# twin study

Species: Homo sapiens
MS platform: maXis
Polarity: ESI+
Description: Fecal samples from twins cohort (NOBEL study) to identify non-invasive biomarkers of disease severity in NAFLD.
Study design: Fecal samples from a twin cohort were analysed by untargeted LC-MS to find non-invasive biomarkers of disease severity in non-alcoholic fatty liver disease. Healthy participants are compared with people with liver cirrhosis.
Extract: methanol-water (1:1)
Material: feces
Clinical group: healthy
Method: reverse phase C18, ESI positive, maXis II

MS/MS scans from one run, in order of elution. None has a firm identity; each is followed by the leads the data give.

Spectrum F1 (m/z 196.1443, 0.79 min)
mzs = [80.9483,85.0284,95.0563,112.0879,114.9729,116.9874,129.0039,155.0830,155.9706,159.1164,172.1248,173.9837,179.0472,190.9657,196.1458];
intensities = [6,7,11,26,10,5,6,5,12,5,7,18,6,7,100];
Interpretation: No formula scored well. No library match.

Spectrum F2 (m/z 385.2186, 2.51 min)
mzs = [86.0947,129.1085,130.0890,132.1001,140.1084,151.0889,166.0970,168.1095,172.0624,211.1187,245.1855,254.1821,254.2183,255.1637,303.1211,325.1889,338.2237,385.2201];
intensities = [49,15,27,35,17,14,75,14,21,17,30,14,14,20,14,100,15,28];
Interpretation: No formula scored well. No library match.

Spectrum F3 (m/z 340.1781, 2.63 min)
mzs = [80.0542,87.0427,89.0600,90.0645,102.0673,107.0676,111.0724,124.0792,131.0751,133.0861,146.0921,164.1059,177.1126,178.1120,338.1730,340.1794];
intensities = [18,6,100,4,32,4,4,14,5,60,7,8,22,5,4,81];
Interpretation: By mass alone: 133.0861 C6H13O3+, 89.0600 C4H9O2+, 87.0427 C4H7O2+. Commonly read as 133.0861 (polyethylene glycol unit), 89.0600 (polyethylene glycol unit), though other structures fit. No formula scored well. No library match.
